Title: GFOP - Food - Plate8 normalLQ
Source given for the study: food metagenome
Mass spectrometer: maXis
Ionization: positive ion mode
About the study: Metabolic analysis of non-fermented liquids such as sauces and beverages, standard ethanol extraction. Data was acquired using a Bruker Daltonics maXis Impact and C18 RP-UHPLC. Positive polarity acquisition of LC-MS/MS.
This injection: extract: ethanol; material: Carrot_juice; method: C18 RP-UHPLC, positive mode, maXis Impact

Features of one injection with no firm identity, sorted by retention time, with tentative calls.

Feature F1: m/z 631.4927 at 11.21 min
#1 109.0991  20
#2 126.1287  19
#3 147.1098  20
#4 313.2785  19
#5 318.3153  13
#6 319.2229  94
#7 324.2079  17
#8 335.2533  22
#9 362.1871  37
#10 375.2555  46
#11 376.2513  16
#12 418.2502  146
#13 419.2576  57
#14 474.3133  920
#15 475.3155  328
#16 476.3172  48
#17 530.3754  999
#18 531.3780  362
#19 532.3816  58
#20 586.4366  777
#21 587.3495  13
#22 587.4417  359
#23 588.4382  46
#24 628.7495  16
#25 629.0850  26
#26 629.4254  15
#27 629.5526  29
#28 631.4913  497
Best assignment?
Tentative composition C39H67O6+. This spectrum alone may not be enough to confirm it. Some main peaks are unassigned, so the spectrum may be mixed.

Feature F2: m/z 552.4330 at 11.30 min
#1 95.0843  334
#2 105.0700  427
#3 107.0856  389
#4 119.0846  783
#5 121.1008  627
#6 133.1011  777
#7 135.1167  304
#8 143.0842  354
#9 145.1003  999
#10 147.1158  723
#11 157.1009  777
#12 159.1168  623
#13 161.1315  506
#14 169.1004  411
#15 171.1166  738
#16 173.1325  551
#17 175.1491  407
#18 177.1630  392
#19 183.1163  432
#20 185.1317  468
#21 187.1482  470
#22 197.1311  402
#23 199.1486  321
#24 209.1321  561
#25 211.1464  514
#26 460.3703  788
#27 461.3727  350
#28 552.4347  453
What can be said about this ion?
Low-mass fragments fit 173.1325 C13H17+, 171.1166 C13H15+, 169.1004 C13H13+, 161.1315 C12H17+, 159.1168 C12H15+, 157.1009 C12H13+, 145.1003 C11H13+, 135.1167 C10H15+, 133.1011 C10H13+, 121.1008 C9H13+, 119.0846 C9H11+, 107.0856 C8H11+, 105.0700 C8H9+.

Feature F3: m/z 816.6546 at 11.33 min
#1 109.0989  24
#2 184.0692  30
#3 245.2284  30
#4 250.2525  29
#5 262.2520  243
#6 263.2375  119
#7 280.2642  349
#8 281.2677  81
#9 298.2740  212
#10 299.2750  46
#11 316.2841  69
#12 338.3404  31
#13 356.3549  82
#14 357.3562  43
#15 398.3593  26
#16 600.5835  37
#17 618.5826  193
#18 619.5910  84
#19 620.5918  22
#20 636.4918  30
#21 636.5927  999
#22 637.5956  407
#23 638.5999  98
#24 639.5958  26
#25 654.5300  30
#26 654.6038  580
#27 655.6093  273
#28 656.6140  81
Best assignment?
Tentatively the lipid HexCer 40:1;O4 (C46H89NO10, [M+H]+). Confidence 0.67.
Peak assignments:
- 654.6038: C40H80NO5+
- 636.5927: C40H78NO4+
- 618.5826: C40H76NO3+
- 316.2841: C18H38NO3+
- 298.2740: C18H36NO2+
- 280.2642: C18H34NO+
- 263.2375: C18H31O+
- 262.2520: C18H32N+

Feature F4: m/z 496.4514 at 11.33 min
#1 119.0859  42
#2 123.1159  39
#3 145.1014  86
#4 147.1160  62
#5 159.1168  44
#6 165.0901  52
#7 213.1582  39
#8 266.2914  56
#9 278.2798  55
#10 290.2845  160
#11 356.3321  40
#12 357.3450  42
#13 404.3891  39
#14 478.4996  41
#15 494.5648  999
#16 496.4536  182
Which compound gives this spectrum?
Low-mass fragments fit 147.1160 C11H15+, 145.1014 C11H13+.

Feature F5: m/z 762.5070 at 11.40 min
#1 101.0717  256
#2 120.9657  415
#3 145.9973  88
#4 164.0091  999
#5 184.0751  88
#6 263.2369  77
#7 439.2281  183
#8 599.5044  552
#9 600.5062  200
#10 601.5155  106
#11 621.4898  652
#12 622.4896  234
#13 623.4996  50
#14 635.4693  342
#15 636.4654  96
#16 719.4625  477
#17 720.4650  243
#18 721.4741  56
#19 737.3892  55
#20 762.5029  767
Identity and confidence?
Ion formula C41H74NNaO8P+; adduct and structure open.

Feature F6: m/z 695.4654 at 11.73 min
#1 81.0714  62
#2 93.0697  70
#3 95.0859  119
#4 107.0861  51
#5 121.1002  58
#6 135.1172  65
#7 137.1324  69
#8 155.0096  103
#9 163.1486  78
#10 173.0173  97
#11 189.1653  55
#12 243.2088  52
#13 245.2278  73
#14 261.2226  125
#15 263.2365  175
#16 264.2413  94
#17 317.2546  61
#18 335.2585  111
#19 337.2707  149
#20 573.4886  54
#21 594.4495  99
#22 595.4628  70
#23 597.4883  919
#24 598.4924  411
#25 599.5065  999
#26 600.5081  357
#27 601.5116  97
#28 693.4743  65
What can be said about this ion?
Tentative composition C39H68O8P+. Confidence 0.89.
Peak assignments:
- 597.4883: C39H65O4+
- 573.4886: C37H65O4+
- 335.2585: C21H35O3+
- 263.2365: C18H31O+
- 163.1486: C12H19+
- 155.0096: C3H8O5P+
- 137.1324: C10H17+
- 135.1172: C10H15+
- 121.1002: C9H13+
- 107.0861: C8H11+
- 95.0859: C7H11+
- 93.0697: C7H9+

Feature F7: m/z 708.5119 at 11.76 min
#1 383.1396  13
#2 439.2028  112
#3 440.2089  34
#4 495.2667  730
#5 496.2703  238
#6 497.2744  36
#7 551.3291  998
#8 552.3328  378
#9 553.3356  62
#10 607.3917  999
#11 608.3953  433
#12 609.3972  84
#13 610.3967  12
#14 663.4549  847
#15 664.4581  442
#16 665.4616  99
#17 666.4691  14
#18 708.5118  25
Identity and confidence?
Neutral losses: C2H7N to 663.4549. Candidate ion formulas, none certain: C44H71NO4P+ 0.13.

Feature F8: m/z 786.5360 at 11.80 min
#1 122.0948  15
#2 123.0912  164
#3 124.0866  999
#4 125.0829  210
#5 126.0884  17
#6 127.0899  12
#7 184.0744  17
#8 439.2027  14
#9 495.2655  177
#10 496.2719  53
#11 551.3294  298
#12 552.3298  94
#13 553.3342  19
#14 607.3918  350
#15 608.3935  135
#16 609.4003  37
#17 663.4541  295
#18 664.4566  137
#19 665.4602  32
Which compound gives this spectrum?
Low-mass fragments fit 124.0866 C6H10N3+, 123.0912 C7H11N2+.
